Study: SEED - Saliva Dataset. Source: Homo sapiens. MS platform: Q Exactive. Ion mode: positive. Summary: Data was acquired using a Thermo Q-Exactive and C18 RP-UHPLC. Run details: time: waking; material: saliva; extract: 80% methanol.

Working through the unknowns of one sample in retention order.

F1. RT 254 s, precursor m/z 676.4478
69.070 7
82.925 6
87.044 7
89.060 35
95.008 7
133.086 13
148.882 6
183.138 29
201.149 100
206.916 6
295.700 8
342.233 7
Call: Tentative formulas, best first: C31H66NO14+ 0.57. Top candidate: [M+NH4]+ of C31H62O14. Under C31H66NO14+: peaks explained: 201.149 C11H21O3+, 183.138 C11H19O2+, 133.086 C6H13O3+, 89.060 C4H9O2+, 87.044 C4H7O2+, 69.070 C5H9+.

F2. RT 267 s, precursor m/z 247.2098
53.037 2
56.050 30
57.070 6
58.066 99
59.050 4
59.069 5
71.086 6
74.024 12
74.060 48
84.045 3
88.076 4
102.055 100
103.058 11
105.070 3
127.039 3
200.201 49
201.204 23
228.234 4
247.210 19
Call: Ion C13H28NO3+, likely [M+H]+ of C13H27NO3; structure open. The selected precursor is its M+1 isotope peak.

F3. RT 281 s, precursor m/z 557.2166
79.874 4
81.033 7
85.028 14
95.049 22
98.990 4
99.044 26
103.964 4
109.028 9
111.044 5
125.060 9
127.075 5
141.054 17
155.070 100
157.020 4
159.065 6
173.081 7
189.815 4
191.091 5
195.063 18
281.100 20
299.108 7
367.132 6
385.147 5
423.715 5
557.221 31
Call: Fragments with one fitting formula: 173.081 C8H13O4+, 159.065 C7H11O4+, 155.070 C8H11O3+, 141.054 C7H9O3+, 127.075 C7H11O2+, 125.060 C7H9O2+, 109.028 C6H5O2+, 99.044 C5H7O2+, 95.049 C6H7O+, 85.028 C4H5O2+, 81.033 C5H5O+.

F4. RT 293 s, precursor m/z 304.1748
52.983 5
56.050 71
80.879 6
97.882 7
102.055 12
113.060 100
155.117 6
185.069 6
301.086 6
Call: Tentative composition C14H26NO6+.
Peak assignments: m/z 113.060 C6H9O2+ | m/z 102.055 C4H8NO2+ | m/z 56.050 C3H6N+
Candidates for C14H22O6 [M+NH4]+, with the chance of each: C=C(C)C(=O)OCCOCCOCCOC(=O)C(=C)C: 0.30 | none of these: 0.70

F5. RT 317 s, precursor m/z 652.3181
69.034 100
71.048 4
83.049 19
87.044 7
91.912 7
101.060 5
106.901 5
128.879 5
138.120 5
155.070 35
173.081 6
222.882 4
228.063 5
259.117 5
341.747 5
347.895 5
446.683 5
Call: Ion C29H50NO15+, likely [M+NH4]+ of C29H46O15; structure open. Class: Carboxylic acids and derivatives.
Peak assignments: m/z 259.117 C12H19O6+ | m/z 173.081 C8H13O4+ | m/z 155.070 C8H11O3+ | m/z 101.060 C5H9O2+ | m/z 87.044 C4H7O2+ | m/z 83.049 C5H7O+ | m/z 71.048 C4H7O+ | m/z 69.034 C4H5O+
Candidates for C29H46O15 [M+NH4]+, with the chance of each: COC(=O)CC(C)OC(=O)CC(C)OC(=O)CC(C)OC(=O)CC(C)OC(=O)CC(C)OC(=O)CC(C)OC(=O)CC(C)O (in silico): 0.17 | none of these: 0.83

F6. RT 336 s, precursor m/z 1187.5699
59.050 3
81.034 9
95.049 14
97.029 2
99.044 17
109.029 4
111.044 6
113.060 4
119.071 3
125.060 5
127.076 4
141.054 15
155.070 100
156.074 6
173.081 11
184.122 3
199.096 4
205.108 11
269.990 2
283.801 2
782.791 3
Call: Fragments with one fitting formula: 173.081 C8H13O4+, 155.070 C8H11O3+, 141.054 C7H9O3+, 125.060 C7H9O2+, 111.044 C6H7O2+, 99.044 C5H7O2+, 95.049 C6H7O+, 81.034 C5H5O+.

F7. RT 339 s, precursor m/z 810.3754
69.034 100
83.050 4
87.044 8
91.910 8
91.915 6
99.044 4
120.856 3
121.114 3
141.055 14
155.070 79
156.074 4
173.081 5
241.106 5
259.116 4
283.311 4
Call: [M+NH4]+ of C36H56O19, probably CC(O)CC(=O)OC(C)CC(=O)OC(C)CC(=O)OC(C)CC(=O)OC(C)CC(=O)OC(C)CC(=O)OC(C)CC(=O)OC(C)CC(=O)OC(C)CC(=O)O.
Peak assignments: m/z 173.081 C8H13O4+ | m/z 155.070 C8H11O3+ | m/z 141.055 C7H9O3+ | m/z 99.044 C5H7O2+ | m/z 87.044 C4H7O2+ | m/z 83.050 C5H7O+ | m/z 69.034 C4H5O+
Candidates for C36H56O19 [M+NH4]+, with the chance of each: CC(O)CC(=O)OC(C)CC(=O)OC(C)CC(=O)OC(C)CC(=O)OC(C)CC(=O)OC(C)CC(=O)OC(C)CC(=O)OC(C)CC(=O)OC(C)CC(=O)O: 0.72 | none of these: 0.28

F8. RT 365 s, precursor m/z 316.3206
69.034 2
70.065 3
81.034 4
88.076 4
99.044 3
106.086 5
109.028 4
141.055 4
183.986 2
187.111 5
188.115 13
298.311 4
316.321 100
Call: Tentative composition C19H42NO2+.

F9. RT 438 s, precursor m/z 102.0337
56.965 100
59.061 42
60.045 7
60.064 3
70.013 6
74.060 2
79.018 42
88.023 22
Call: Unassigned.
